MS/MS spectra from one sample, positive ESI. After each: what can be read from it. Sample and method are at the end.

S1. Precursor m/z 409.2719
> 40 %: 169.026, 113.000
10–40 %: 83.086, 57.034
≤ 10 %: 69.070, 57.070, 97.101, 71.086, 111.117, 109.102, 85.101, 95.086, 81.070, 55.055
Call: C20H42O6P+; most likely C20H41O6P as [M+H]+. No structure assigned. Observed at 8.2 min.
Fragment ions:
m/z 169.026 C4H10O5P+
m/z 113.000 CH6O4P+
m/z 111.117 C8H15+
m/z 109.102 C8H13+
m/z 97.101 C7H13+
m/z 83.086 C6H11+
m/z 71.086 C5H11+
m/z 69.070 C5H9+
m/z 57.070 C4H9+
m/z 57.034 C3H5O+
Chance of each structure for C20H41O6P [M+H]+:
CCCCCCCCCCCCCCCC1OCC(COP(=O)(O)OC)O1 (in silico): 0.19
none of these: 0.81

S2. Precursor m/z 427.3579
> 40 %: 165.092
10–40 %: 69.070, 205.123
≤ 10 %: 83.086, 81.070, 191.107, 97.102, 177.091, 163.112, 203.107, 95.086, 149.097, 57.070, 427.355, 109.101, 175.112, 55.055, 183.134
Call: C29H47O2+; most likely C29H46O2 as [M+H]+. No structure assigned. Class: Prenol lipids. Observed at 8.0 min.
Fragment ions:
m/z 427.355 precursor
m/z 205.123 C13H17O2+
m/z 203.107 C13H15O2+
m/z 191.107 C12H15O2+
m/z 177.091 C11H13O2+
m/z 165.092 C10H13O2+
m/z 163.112 C11H15O+
m/z 97.102 C7H13+
m/z 95.086 C7H11+
m/z 83.086 C6H11+
m/z 81.070 C6H9+
m/z 69.070 C5H9+
Chance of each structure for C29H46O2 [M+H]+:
CC(C)=CCCC(C)=CCCC(C)CCCC1(C)CCc2c(C)c(O)c(C)c(C)c2O1: 0.49
none of these: 0.51

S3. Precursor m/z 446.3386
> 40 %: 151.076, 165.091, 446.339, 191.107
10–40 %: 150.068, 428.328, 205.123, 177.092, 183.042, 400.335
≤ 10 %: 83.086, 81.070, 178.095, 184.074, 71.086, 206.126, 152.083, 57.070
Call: Neutral losses: H2O to 428.328, CH2O2 to 400.335. Tentative formulas, best first: C26H44N3O3+, score 0.67; C24H49NO4P+, score 0.32. Top candidate: [M+H]+ of C26H43N3O3. If C26H44N3O3+: fragment formulas: 428.328 C26H42N3O2+, 205.123 C13H17O2+, 191.107 C12H15O2+, 177.092 C11H13O2+, 165.091 C10H13O2+, 151.076 C9H11O2+, 83.086 C6H11+, 81.070 C6H9+, 71.086 C5H11+, 57.070 C4H9+. Observed at 8.2 min.

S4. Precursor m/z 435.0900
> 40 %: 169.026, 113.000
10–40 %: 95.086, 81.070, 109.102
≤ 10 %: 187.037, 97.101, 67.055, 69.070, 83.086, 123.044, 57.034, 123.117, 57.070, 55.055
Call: Tentative formulas, best first: C13H24O14P+, score 0.63; C18H20NaO11+, score 0.29. Top candidate: [M+H]+ of C13H23O14P. If C13H24O14P+: main product ions: 187.037 C4H12O6P+, 169.026 C4H10O5P+, 123.044 C7H7O2+, 113.000 CH6O4P+, 109.102 C8H13+, 97.101 C7H13+, 95.086 C7H11+, 83.086 C6H11+, 81.070 C6H9+, 69.070 C5H9+, 67.055 C5H7+, 57.034 C3H5O+. Observed at 8.1 min.

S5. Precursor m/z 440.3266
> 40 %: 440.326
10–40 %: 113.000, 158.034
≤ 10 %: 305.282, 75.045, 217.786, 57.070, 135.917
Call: By mass alone: 75.045 C3H7O2+, 57.070 C4H9+. Observed at 8.1 min.

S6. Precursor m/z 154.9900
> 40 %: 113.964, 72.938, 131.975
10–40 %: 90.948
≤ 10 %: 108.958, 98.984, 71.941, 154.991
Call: Likely inorganic or metal-containing ion. Observed at 8.0 min.

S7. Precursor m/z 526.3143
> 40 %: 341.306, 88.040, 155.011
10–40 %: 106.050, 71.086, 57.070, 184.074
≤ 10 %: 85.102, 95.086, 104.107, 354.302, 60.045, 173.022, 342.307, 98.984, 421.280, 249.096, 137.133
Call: A weak lead: LPS 18:0, C24H48NO9P, [M+H]+. Observed at 8.2 min.
Fragment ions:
m/z 354.302 C21H40NO3+
m/z 341.306 C21H41O3+
m/z 184.074 C5H15NO4P+
m/z 173.022 C3H10O6P+
m/z 155.011 C3H8O5P+
m/z 106.050 C3H8NO3+
m/z 104.107 C5H14NO+
m/z 98.984 H4O4P+
m/z 95.086 C7H11+
m/z 88.040 C3H6NO2+
m/z 85.102 C6H13+
m/z 71.086 C5H11+
m/z 60.045 C2H6NO+
m/z 57.070 C4H9+

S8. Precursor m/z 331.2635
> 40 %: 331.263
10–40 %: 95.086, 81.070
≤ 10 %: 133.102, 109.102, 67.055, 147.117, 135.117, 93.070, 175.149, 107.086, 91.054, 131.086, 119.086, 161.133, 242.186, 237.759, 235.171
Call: A weak lead: FA 22:4;O, C22H36O3, [M+H-H2O]+. Observed at 8.0 min.
Fragment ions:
m/z 331.263 precursor
m/z 235.171 C15H23O2+ (C7H12 lost)
m/z 175.149 C13H19+
m/z 161.133 C12H17+
m/z 147.117 C11H15+
m/z 135.117 C10H15+
m/z 133.102 C10H13+
m/z 131.086 C10H11+
m/z 119.086 C9H11+
m/z 109.102 C8H13+
m/z 107.086 C8H11+
m/z 95.086 C7H11+
m/z 93.070 C7H9+
m/z 91.054 C7H7+
m/z 81.070 C6H9+
m/z 67.055 C5H7+

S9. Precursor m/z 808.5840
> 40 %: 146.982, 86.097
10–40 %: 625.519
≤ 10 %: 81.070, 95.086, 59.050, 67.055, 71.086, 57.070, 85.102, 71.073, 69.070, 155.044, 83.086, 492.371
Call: C44H84NNaO8P+; most likely C44H84NO8P as [M+Na]+. No structure assigned. Class: Glycerophospholipids. Observed at 8.2 min.
Fragment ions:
m/z 146.982 C2H5NaO4P+
m/z 95.086 C7H11+
m/z 86.097 C5H12N+
m/z 81.070 C6H9+

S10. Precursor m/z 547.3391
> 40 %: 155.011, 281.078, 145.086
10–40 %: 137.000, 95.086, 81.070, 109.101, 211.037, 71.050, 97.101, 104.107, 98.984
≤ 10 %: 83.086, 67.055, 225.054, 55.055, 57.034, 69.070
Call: C28H52O8P+; most likely C28H51O8P as [M+H]+. No structure assigned. Class: Glycerophospholipids. Observed at 8.2 min.
Fragment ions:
m/z 281.078 C10H18O7P+
m/z 225.054 C7H14O6P+
m/z 211.037 C6H12O6P+
m/z 155.011 C3H8O5P+
m/z 145.086 C7H13O3+
m/z 137.000 C3H6O4P+
m/z 109.101 C8H13+
m/z 98.984 H4O4P+
m/z 97.101 C7H13+
m/z 95.086 C7H11+
m/z 83.086 C6H11+
m/z 81.070 C6H9+
m/z 71.050 C4H7O+
m/z 69.070 C5H9+
m/z 67.055 C5H7+
m/z 57.034 C3H5O+
m/z 55.055 C4H7+

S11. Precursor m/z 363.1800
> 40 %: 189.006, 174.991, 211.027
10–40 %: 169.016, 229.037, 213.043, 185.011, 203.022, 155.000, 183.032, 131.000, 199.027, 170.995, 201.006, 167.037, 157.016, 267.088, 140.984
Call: Likely metal adduct ion. Observed at 8.1 min.

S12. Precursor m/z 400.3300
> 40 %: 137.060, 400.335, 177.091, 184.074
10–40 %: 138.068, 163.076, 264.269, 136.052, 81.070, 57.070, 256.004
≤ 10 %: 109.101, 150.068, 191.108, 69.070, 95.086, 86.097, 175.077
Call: By mass alone: 109.101 C8H13+, 95.086 C7H11+, 86.097 C5H12N+, 81.070 C6H9+, 69.070 C5H9+, 57.070 C4H9+. Observed at 8.2 min.

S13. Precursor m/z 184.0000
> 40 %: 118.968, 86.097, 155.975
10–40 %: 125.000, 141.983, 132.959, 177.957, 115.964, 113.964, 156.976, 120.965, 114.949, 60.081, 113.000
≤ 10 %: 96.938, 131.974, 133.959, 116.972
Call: Likely inorganic or metal-containing ion. Observed at 8.2 min.

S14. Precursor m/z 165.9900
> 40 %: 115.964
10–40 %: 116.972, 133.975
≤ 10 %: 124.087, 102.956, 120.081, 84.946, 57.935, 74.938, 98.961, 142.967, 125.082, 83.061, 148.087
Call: Likely inorganic or metal-containing ion. Observed at 8.0 min.

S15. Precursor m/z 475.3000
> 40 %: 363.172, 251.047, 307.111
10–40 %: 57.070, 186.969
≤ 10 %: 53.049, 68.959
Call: Tentatively bis(2,4-ditert-butylphenyl) hydrogen phosphate, CC(C)(C)c1ccc(OP(=O)(O)Oc2ccc(C(C)(C)C)cc2C(C)(C)C)c(C(C)(C)C)c1 (C28H43O4P, [M+H]+). Class: Organic phosphoric acids and derivatives. Observed at 8.1 min.
Fragment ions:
m/z 363.172 C20H28O4P+
m/z 307.111 C16H20O4P+
m/z 251.047 C12H12O4P+
m/z 57.070 C4H9+
Chance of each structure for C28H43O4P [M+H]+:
bis(2,4-ditert-butylphenyl) hydrogen phosphate, CC(C)(C)c1ccc(OP(=O)(O)Oc2ccc(C(C)(C)C)cc2C(C)(C)C)c(C(C)(C)C)c1: 0.57
none of these: 0.43

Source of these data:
Sample origin: Mus musculus
Acquired on: Q Exactive
Method: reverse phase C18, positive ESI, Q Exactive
Extract: methanol-water (1:1)
Title: ABX 3D Mouse Plates 1-16
Accession: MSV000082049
